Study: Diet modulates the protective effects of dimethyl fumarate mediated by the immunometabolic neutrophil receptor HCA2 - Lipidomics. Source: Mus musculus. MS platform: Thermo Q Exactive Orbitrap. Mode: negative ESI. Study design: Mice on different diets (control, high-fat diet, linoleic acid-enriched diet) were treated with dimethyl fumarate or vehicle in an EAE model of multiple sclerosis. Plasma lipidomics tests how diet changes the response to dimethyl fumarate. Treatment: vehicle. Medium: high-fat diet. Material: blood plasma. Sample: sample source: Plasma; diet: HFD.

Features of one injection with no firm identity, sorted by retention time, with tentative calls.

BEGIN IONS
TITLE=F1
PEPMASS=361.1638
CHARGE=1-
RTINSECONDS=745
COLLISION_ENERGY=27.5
71.0141 13 C3H3O2-
91.9749 36
97.8702 8
100.0594 9
221.1555 63 C14H21O2- (C4H5NaO4 lost)
236.1060 100
293.1756 32
END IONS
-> C18H26NaO6-; most likely C17H26O4 as [M-H+HCOONa]-. No structure assigned. This ion alone may not settle the call. Estimated probability 0.82.

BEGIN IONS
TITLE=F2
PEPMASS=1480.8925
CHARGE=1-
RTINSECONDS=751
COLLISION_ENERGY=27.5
113.0259 8 C5H5O3-
116.0366 8 C4H6NO3-
119.0362 5 C4H7O4-
142.0518 4 C6H8NO3-
143.0359 6 C6H7O4-
153.0206 4
154.0517 6 C7H8NO3-
158.0469 22 C6H8NO4-
161.0472 5 C6H9O5-
179.0569 5 C6H11O6-
186.0417 5 C7H8NO5-
202.0733 4 C8H12NO5-
218.0670 6 C8H12NO6-
262.0934 9 C10H16NO7-
304.1052 3
306.0832 100 C11H16NO9-
646.6165 12
790.6589 3
808.6643 5
970.7231 12
1173.8013 25
1480.8887 86 C73H130N3O27- precursor
END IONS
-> Best ion formula, uncertain: C73H130N3O27-. Estimated probability 0.83.

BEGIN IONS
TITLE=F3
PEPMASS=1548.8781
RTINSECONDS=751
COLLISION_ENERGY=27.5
111.5322 3
113.0261 3
116.0359 3
125.0259 3
158.0467 12 C6H8NO4-
164.5498 4
184.0239 4 C5H7NNaO5-
218.0690 5
218.7720 4
306.0834 60
310.0552 7
328.0655 32
646.6140 7
1173.8008 20
1480.8898 100
END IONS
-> C74H131N3NaO29-; most likely C73H131N3O27 as [M-H+HCOONa]-. No structure assigned. This ion alone may not settle the call. Estimated probability 0.78.

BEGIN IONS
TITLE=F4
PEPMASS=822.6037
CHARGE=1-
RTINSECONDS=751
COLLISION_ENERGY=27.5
91.9722 9
91.9782 9
257.0473 4
283.2642 47 C18H35O2-
331.2647 100 C22H35O2-
508.3371 5
633.0497 4
779.3682 5
END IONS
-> Likely the lipid PE 42:4 (C47H86NO8P, [M-H]-). Estimated probability 0.83.

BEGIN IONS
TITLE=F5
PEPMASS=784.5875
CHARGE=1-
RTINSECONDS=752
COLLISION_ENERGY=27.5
63.0165 6
91.9742 28
279.2328 100 C18H31O2-
297.2805 35 C19H37O2-
END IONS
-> C44H83NO8P-; most likely C44H84NO8P as [M-H]-. No structure assigned. Estimated probability 0.86.

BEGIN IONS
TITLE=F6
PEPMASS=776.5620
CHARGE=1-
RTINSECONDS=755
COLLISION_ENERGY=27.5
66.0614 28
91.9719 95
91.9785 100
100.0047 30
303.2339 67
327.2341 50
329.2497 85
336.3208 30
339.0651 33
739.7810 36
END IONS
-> Ion formula C45H79NO7P-; adduct and structure open. A better scan would help confirm this. Some main peaks are unassigned, so the spectrum may be mixed.

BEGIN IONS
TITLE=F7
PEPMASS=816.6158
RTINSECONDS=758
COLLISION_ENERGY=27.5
91.9753 67
197.8835 12
216.9911 13 C7H6O6P-
222.0315 16 C10H9NO3P-
224.0404 14
255.2332 31 C16H31O2-
279.2336 25 C18H31O2-
281.2484 100 C18H33O2-
283.2647 38 C18H35O2-
307.2645 45 C20H35O2-
END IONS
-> C45H87NO9P-; most likely C44H86NO7P as [M+HCOO]-. No structure assigned. Likely class: Glycerophospholipids. A better scan would help confirm this. Estimated probability 0.89.

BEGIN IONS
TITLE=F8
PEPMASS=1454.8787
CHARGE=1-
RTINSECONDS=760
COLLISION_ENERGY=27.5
100.0412 4
101.0256 12 C4H5O3-
113.0259 9 C5H5O3-
116.0367 7 C4H6NO3-
119.0362 5 C4H7O4-
142.0522 4 C6H8NO3-
143.0361 6 C6H7O4-
153.0201 3
154.0523 7 C7H8NO3-
158.0470 24 C6H8NO4-
161.0470 4
179.0564 4
186.0414 5 C7H8NO5-
202.0729 5 C8H12NO5-
218.0675 8 C8H12NO6-
262.0934 10 C10H16NO7-
306.0832 100 C11H16NO9-
620.5964 9
782.6514 5
944.7070 11
1147.7842 25
1454.8738 89 C71H128N3O27- precursor
END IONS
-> [M-H]- of C71H129N3O27; a weak lead is CCCCCCCCCCCCCC=CC(O)C(COC1OC(CO)C(OC2OC(CO)C(OC3OC(CO)C(O)C(O)C3NC(C)=O)C(OC3(C(=O)O)CC(O)C(NC(=O)CO)C(C(O)C(O)CO)O3)C2O)C(O)C1O)NC(=O)CCCCCCCCCCCCCCCCCCCCC or something close to it. Estimated probability 0.52.
Structure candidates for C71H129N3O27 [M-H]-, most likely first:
  CCCCCCCCCCCCCC=CC(O)C(COC1OC(CO)C(OC2OC(CO)C(OC3OC(CO)C(O)C(O)C3NC(C)=O)C(OC3(C(=O)O)CC(O)C(NC(=O)CO)C(C(O)C(O)CO)O3)C2O)C(O)C1O)NC(=O)CCCCCCCCCCCCCCCCCCCCC 0.16
  not listed 0.84

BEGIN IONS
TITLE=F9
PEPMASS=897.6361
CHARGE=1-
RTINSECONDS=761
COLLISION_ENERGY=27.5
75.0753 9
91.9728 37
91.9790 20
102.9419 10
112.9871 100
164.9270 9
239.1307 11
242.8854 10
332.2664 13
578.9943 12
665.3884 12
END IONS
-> Best ion formula, uncertain: C47H91N2NaO10P-. This ion alone may not settle the call. Estimated probability 0.78.

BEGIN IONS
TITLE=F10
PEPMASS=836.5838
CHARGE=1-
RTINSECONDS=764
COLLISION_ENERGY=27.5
63.9324 11
85.0755 12
91.9724 26
91.9783 27
149.1957 12
153.0419 13 C4H9O6-
285.2604 43 C21H33-
329.2491 100 C22H33O2-
355.1661 12
524.3363 17 C25H51NO8P-
707.2271 15
END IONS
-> C47H83NO9P-; most likely C46H82NO7P as [M+HCOO]-. No structure assigned. Likely class: Glycerophospholipids. Estimated probability 0.76.

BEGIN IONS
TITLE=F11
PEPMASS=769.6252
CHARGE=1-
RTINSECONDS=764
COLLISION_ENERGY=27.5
62.0384 13
78.9593 47 O3P-
91.9733 51
113.9141 12
165.0956 14
168.0440 100 C4H11NO4P-
237.9827 16
328.1665 18
368.8032 20
769.6199 100 C44H86N2O6P- precursor
END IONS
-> Tentatively the lipid SM 39:2;O2 (C44H87N2O6P, [M-H]-). Estimated probability 0.61.

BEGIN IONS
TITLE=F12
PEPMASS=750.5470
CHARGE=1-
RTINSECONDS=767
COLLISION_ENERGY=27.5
55.0054 7
66.9399 6
87.0416 8
91.9752 38
259.2413 10
303.2334 100 C20H31O2-
464.3159 14 C23H47NO6P-
END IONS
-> C43H77NO7P-; most likely C43H78NO7P as [M-H]-. No structure assigned. Estimated probability 0.83.

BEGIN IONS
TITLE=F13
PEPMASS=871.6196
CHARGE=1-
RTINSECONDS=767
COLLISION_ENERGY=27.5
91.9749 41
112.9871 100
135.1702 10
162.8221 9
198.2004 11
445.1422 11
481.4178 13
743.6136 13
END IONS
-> Best ion formula, uncertain: C48H89NO10P-.

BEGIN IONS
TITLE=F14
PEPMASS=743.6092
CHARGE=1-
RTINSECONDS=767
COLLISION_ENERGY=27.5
73.9826 6
78.9595 23 O3P-
91.9752 28
168.0441 74 C4H11NO4P-
186.7982 7
270.9255 7
284.7331 7
300.9962 7
392.8824 8
743.6088 100 C42H84N2O6P- precursor
END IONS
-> Tentatively the lipid SM 37:1;O2 (C42H85N2O6P, [M-H]-). Estimated probability 0.55.

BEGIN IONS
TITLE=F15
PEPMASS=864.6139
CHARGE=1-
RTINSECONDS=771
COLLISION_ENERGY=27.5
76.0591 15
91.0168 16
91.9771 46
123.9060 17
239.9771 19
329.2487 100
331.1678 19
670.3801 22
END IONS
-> Likely the lipid PC O-40:6 (C48H86NO7P, [M+HCOO]-).

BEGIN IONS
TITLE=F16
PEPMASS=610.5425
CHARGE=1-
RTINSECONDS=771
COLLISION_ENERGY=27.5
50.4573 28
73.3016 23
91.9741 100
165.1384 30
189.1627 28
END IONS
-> Best ion formula, uncertain: C37H72NO5-. A better scan would help confirm this. Some main peaks are unassigned, so the spectrum may be mixed.

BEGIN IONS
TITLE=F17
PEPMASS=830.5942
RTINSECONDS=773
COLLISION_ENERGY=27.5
68.9967 6
91.9721 6
91.9771 14
101.9358 5
168.0450 18
279.2330 100 C18H31O2-
279.2614 7
283.2642 33 C18H35O2-
481.5463 6
749.7686 8
770.6353 39
END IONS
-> C45H85NO10P-; most likely C44H84NO8P as [M+HCOO]-. No structure assigned. Likely class: Glycerophospholipids. A better scan would help confirm this. Estimated probability 0.91.

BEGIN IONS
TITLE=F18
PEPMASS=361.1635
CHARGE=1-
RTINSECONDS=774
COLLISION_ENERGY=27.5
71.0140 10 C3H3O2-
78.0300 5
91.9761 8
220.1479 10
221.1554 60 C14H21O2- (C4H5NaO4 lost)
236.1061 100
293.1757 32
END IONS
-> C18H26NaO6-; most likely C17H26O4 as [M-H+HCOONa]-. No structure assigned. This ion alone may not settle the call. Estimated probability 0.87.

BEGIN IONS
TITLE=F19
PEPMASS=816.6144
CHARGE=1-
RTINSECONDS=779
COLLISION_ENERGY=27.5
59.0477 2
71.9006 2
91.9724 7
91.9787 7
117.9786 3
244.0851 3
279.2329 100 C18H31O2-
302.9296 3
304.8583 3
307.2635 3
494.3644 7 C25H53NO6P-
756.5887 7 C43H83NO7P- (C2H4O2 lost)
END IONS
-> C45H87NO9P-; most likely C44H86NO7P as [M+HCOO]-. No structure assigned. Estimated probability 0.95.

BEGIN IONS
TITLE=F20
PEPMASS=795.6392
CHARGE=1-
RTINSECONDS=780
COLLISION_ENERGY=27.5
78.9594 37 O3P-
91.9715 4
91.9776 10
168.0441 100 C4H11NO4P-
279.2336 2
283.2648 3
331.2645 5 C22H35O2-
332.2685 6
795.6396 94 C46H88N2O6P- precursor
END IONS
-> Likely the lipid SM 41:3;O2 (C46H89N2O6P, [M-H]-). Estimated probability 0.86.

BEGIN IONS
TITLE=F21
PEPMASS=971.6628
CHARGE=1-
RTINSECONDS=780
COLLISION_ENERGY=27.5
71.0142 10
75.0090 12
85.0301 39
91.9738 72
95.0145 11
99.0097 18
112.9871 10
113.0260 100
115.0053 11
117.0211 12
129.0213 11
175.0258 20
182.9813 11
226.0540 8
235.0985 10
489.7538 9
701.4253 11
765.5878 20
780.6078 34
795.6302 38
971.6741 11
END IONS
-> Losses from the precursor: C6H8O6 to 795.6302. By mass alone: 113.0260 C5H5O3-, 99.0097 C4H3O3-, 95.0145 C5H3O2-, 85.0301 C4H5O2-, 75.0090 C2H3O3-, 71.0142 C3H3O2-. Often a marker: 113.0260 (hexuronic acid or hexose fragment); isomers are possible.

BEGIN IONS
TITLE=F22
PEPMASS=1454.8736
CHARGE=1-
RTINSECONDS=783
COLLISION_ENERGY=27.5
299.2250 26 C17H31O4-
306.0834 87 C11H16NO9-
346.2021 26
365.2583 30
421.8231 28
645.7477 25
1032.9829 28
1033.2021 28
1147.7875 32
1454.8751 100 C71H128N3O27- precursor
END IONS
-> [M-H]- of C71H129N3O27; a weak lead is CCCCCCCCCCCCCC=CC(O)C(COC1OC(CO)C(OC2OC(CO)C(OC3OC(CO)C(O)C(O)C3NC(C)=O)C(OC3(C(=O)O)CC(O)C(NC(=O)CO)C(C(O)C(O)CO)O3)C2O)C(O)C1O)NC(=O)CCCCCCCCCCCCCCCCCCCCC or something close to it. Likely class: Sphingolipids. A better scan would help confirm this. Estimated probability 0.51.
Structure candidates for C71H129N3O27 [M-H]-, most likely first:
  CCCCCCCCCCCCCC=CC(O)C(COC1OC(CO)C(OC2OC(CO)C(OC3OC(CO)C(O)C(O)C3NC(C)=O)C(OC3(C(=O)O)CC(O)C(NC(=O)CO)C(C(O)C(O)CO)O3)C2O)C(O)C1O)NC(=O)CCCCCCCCCCCCCCCCCCCCC 0.12
  not listed 0.88
